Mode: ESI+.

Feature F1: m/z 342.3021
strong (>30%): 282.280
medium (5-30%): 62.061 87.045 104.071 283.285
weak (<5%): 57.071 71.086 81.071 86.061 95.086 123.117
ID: Small ions: 104.071 C4H10NO2+, 87.045 C4H7O2+, 62.061 C2H8NO+. Retention 447 s.

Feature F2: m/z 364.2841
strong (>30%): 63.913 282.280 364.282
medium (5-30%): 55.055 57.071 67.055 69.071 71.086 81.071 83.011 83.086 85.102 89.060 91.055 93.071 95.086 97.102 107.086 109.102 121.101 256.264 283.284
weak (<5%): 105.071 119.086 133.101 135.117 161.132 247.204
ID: Small ions: 121.101 C9H13+, 109.102 C8H13+, 107.086 C8H11+, 97.102 C7H13+, 95.086 C7H11+, 93.071 C7H9+, 91.055 C7H7+, 89.060 C4H9O2+, 85.102 C6H13+, 83.086 C6H11+, 81.071 C6H9+, 71.086 C5H11+, 69.071 C5H9+, 67.055 C5H7+, 57.071 C4H9+, 55.055 C4H7+. Retention 447 s.

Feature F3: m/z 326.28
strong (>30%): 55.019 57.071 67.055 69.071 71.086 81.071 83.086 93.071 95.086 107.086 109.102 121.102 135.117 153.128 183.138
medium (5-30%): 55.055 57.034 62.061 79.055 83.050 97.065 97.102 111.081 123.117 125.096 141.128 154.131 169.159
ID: Small ions: 135.117 C10H15+, 123.117 C9H15+, 121.102 C9H13+, 111.081 C7H11O+, 109.102 C8H13+, 107.086 C8H11+, 97.102 C7H13+, 97.065 C6H9O+, 95.086 C7H11+, 93.071 C7H9+, 83.086 C6H11+, 83.050 C5H7O+, 81.071 C6H9+, 79.055 C6H7+, 71.086 C5H11+, 69.071 C5H9+, 67.055 C5H7+, 62.061 C2H8NO+, 57.071 C4H9+, 57.034 C3H5O+, 55.055 C4H7+, 55.019 C3H3O+. Retention 449 s.

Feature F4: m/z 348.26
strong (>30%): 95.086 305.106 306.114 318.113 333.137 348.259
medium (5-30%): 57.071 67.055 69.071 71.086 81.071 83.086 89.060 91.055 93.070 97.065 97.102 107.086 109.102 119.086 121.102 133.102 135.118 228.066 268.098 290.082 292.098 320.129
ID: Small ions: 135.118 C10H15+, 133.102 C10H13+, 121.102 C9H13+, 119.086 C9H11+, 109.102 C8H13+, 107.086 C8H11+, 97.102 C7H13+, 97.065 C6H9O+, 95.086 C7H11+, 93.070 C7H9+, 91.055 C7H7+, 89.060 C4H9O2+, 83.086 C6H11+, 81.071 C6H9+, 71.086 C5H11+, 69.071 C5H9+, 67.055 C5H7+, 57.071 C4H9+. Retention 449 s.

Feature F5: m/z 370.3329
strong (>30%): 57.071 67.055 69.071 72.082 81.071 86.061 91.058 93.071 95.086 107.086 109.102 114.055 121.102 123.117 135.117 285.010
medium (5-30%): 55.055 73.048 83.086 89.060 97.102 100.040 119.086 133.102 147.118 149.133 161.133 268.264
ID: Small ions: 161.133 C12H17+, 149.133 C11H17+, 147.118 C11H15+, 135.117 C10H15+, 133.102 C10H13+, 123.117 C9H15+, 121.102 C9H13+, 119.086 C9H11+, 114.055 C5H8NO2+, 109.102 C8H13+, 107.086 C8H11+, 100.040 C4H6NO2+, 97.102 C7H13+, 95.086 C7H11+, 93.071 C7H9+, 89.060 C4H9O2+, 86.061 C4H8NO+, 83.086 C6H11+, 81.071 C6H9+, 72.082 C4H10N+, 69.071 C5H9+, 67.055 C5H7+, 57.071 C4H9+, 55.055 C4H7+. Retention 449 s.

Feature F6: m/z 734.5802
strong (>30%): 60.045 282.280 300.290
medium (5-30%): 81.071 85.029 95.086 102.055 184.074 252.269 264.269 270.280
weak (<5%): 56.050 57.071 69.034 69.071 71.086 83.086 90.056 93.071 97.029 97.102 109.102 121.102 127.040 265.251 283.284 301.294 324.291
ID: Small ions: 102.055 C4H8NO2+, 95.086 C7H11+, 85.029 C4H5O2+, 81.071 C6H9+, 60.045 C2H6NO+. Retention 449 s.

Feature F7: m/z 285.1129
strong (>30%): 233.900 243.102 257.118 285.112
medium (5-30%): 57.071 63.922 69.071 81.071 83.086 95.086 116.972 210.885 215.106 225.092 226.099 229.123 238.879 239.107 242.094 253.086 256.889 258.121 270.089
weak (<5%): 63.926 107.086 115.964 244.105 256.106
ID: Small ions: 95.086 C7H11+, 83.086 C6H11+, 81.071 C6H9+, 69.071 C5H9+, 57.071 C4H9+. Retention 450 s.

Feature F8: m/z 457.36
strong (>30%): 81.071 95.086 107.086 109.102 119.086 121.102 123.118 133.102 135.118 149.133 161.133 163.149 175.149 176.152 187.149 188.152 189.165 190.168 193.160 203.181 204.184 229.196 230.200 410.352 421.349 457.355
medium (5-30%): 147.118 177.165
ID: Small ions: 163.149 C12H19+, 161.133 C12H17+, 149.133 C11H17+, 147.118 C11H15+, 135.118 C10H15+, 133.102 C10H13+, 123.118 C9H15+, 121.102 C9H13+, 119.086 C9H11+, 109.102 C8H13+, 107.086 C8H11+, 95.086 C7H11+, 81.071 C6H9+. Retention 451 s.

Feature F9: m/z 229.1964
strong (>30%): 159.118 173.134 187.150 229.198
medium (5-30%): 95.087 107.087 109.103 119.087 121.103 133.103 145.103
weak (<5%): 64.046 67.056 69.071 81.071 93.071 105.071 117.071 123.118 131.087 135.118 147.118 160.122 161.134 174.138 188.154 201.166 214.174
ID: Unassigned. Retention 451 s.

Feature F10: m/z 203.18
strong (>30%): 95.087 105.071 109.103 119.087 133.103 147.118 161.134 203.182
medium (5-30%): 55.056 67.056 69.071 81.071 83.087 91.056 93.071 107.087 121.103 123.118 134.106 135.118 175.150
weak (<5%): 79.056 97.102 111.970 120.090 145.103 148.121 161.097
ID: Small ions: 123.118 C9H15+. Retention 452 s.

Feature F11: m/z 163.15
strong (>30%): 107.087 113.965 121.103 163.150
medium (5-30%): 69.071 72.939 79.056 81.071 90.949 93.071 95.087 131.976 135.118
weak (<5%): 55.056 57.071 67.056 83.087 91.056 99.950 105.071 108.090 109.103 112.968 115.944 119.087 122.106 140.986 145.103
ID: No confident match or formula. Retention 452 s.

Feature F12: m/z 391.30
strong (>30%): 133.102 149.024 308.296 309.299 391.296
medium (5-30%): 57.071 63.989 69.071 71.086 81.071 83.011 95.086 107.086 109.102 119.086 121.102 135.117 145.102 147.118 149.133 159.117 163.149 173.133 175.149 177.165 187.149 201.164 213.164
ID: Small ions: 173.133 C13H17+, 163.149 C12H19+, 159.117 C12H15+, 149.133 C11H17+, 147.118 C11H15+, 145.102 C11H13+, 135.117 C10H15+, 133.102 C10H13+, 121.102 C9H13+, 119.086 C9H11+, 109.102 C8H13+, 107.086 C8H11+, 95.086 C7H11+, 81.071 C6H9+, 71.086 C5H11+, 69.071 C5H9+, 57.071 C4H9+. Retention 454 s.

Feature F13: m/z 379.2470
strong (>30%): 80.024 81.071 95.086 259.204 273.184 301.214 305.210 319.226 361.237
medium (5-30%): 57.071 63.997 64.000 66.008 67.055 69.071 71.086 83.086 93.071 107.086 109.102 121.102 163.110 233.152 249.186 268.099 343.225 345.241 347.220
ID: Small ions: 121.102 C9H13+, 109.102 C8H13+, 107.086 C8H11+, 95.086 C7H11+, 93.071 C7H9+, 83.086 C6H11+, 81.071 C6H9+, 80.024 C3H2N3+, 71.086 C5H11+, 69.071 C5H9+, 67.055 C5H7+, 57.071 C4H9+. Retention 456 s.

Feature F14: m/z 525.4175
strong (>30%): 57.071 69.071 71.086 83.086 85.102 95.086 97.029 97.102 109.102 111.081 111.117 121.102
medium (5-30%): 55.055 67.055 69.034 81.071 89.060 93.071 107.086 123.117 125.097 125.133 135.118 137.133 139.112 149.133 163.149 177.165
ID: Small ions: 163.149 C12H19+, 149.133 C11H17+, 139.112 C9H15O+, 137.133 C10H17+, 135.118 C10H15+, 125.133 C9H17+, 125.097 C8H13O+, 123.117 C9H15+, 121.102 C9H13+, 111.117 C8H15+, 111.081 C7H11O+, 109.102 C8H13+, 107.086 C8H11+, 97.102 C7H13+, 97.029 C5H5O2+, 95.086 C7H11+, 93.071 C7H9+, 89.060 C4H9O2+, 85.102 C6H13+, 83.086 C6H11+, 81.071 C6H9+, 71.086 C5H11+, 69.071 C5H9+, 69.034 C4H5O+, 67.055 C5H7+, 57.071 C4H9+, 55.055 C4H7+. Retention 456 s.

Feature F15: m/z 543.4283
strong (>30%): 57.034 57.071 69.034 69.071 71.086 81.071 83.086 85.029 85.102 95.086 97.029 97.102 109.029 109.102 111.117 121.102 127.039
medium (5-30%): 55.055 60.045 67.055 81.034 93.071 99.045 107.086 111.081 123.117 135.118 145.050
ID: Small ions: 135.118 C10H15+, 123.117 C9H15+, 121.102 C9H13+, 111.117 C8H15+, 111.081 C7H11O+, 109.102 C8H13+, 109.029 C6H5O2+, 107.086 C8H11+, 99.045 C5H7O2+, 97.102 C7H13+, 97.029 C5H5O2+, 95.086 C7H11+, 93.071 C7H9+, 85.102 C6H13+, 85.029 C4H5O2+, 83.086 C6H11+, 81.071 C6H9+, 81.034 C5H5O+, 71.086 C5H11+, 69.071 C5H9+, 69.034 C4H5O+, 67.055 C5H7+, 60.045 C2H6NO+, 57.071 C4H9+, 57.034 C3H5O+, 55.055 C4H7+. Retention 456 s.

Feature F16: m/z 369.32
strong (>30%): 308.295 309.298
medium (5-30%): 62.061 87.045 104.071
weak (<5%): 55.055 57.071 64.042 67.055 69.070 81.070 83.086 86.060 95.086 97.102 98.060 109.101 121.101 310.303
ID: Tentatively 2-[[(Z)-octadec-9-enoyl]amino]ethyl acetate, CCCCCCCCC=CCCCCCCCC(=O)NCCOC(C)=O or a related isomer (C22H41NO3, [M+H]+). Likely class: Fatty Acyls. The selected precursor is its M+1 isotope peak. Confidence 0.53. Retention 457 s.

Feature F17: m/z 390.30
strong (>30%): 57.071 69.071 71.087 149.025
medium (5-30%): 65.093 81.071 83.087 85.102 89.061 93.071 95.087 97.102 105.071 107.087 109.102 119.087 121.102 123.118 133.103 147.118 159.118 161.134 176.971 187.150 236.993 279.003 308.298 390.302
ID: Small ions: 161.134 C12H17+, 159.118 C12H15+, 147.118 C11H15+, 123.118 C9H15+, 121.102 C9H13+, 119.087 C9H11+, 109.102 C8H13+, 93.071 C7H9+. Retention 457 s.

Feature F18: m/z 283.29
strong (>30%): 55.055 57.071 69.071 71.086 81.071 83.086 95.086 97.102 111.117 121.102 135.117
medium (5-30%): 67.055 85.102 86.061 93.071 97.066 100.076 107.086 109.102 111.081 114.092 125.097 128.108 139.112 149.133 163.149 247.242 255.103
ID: Small ions: 83.086 C6H11+, 81.071 C6H9+, 71.086 C5H11+, 69.071 C5H9+, 67.055 C5H7+, 57.071 C4H9+, 55.055 C4H7+. Retention 458 s.

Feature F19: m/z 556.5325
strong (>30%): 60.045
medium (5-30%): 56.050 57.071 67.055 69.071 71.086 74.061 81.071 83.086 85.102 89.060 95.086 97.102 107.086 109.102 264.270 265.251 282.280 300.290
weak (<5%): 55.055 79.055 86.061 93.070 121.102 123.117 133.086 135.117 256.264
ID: Small ions: 109.102 C8H13+, 107.086 C8H11+, 97.102 C7H13+, 95.086 C7H11+, 89.060 C4H9O2+, 85.102 C6H13+, 83.086 C6H11+, 81.071 C6H9+, 74.061 C3H8NO+, 71.086 C5H11+, 69.071 C5H9+, 67.055 C5H7+, 60.045 C2H6NO+, 57.071 C4H9+, 56.050 C3H6N+. Retention 459 s.

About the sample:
Sample origin: Euphorbiaceae
MS platform: Q-Exactive Plus
Preparation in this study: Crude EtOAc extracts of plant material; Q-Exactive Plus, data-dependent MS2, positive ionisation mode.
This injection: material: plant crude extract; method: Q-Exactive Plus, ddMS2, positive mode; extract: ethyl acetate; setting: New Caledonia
Study: New Caledonian Euphorbiaceae part1
Tags: euphorbiaceae, new-caledonia
